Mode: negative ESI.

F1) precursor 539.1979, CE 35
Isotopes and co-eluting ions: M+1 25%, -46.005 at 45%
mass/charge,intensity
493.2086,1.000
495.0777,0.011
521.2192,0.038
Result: Ion formula probably C22H35O15-. This scan alone may not settle the call. Some main peaks are unassigned, so the spectrum may be mixed. Retention 29.1 min.

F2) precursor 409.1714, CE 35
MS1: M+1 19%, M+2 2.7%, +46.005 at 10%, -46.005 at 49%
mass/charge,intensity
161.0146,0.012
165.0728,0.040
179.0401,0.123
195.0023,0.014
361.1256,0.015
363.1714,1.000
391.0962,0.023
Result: Ion formula probably C17H29O11-. Retention 29.2 min.

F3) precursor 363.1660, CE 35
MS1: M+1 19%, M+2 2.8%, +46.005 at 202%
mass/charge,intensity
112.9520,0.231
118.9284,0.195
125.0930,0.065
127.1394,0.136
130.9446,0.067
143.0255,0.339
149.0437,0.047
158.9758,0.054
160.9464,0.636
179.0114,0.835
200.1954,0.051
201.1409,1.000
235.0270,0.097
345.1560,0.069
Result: Ion formula probably C16H27O9-. Another ion of the same compound would help confirm this. Some main peaks are unassigned, so the spectrum may be mixed. Retention 29.2 min.

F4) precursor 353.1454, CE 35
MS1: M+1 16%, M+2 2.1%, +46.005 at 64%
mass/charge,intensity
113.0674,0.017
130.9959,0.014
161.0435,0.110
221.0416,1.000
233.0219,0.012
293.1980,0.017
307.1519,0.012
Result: Ion formula probably C14H25O10-. This scan alone may not settle the call. Some main peaks are unassigned, so the spectrum may be mixed. Retention 29.2 min.

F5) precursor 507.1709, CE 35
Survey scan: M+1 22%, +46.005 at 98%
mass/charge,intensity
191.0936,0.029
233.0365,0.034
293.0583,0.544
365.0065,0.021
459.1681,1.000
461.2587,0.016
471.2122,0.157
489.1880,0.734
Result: Ion formula probably C19H30F3O12-. Another ion of the same compound would help confirm this. Some main peaks are unassigned, so the spectrum may be mixed. Retention 29.2 min.

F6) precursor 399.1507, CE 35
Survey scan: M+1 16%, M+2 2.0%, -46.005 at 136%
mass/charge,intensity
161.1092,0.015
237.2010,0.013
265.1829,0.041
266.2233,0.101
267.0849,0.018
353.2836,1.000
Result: Ion formula probably C15H27O12-. Another ion of the same compound would help confirm this. Some main peaks are unassigned, so the spectrum may be mixed. Retention 29.3 min.

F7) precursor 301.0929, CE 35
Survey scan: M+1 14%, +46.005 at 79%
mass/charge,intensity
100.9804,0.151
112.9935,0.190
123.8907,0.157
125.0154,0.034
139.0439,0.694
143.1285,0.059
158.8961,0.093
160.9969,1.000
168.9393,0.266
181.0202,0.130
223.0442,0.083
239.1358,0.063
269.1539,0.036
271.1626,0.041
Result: Ion formula probably C13H17O8-. This scan alone may not settle the call. Some main peaks are unassigned, so the spectrum may be mixed. Retention 29.5 min.

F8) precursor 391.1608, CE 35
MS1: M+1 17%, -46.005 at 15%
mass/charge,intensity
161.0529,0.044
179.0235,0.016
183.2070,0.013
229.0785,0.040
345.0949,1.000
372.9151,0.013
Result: Ion formula probably C17H27O10-. Another ion of the same compound would help confirm this. Some main peaks are unassigned, so the spectrum may be mixed. Retention 29.5 min.

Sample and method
Listed for the study as a whole: Petroselinum crispum, blank sample
Mass spectrometer: LTQ-FT (Thermo Fisher Scientific)
This injection: organism: Petroselinum crispum; treatment: greenhouse grown, 34S labeled; cultivar: Paramount
Data set: LC-MS analysis of parsley
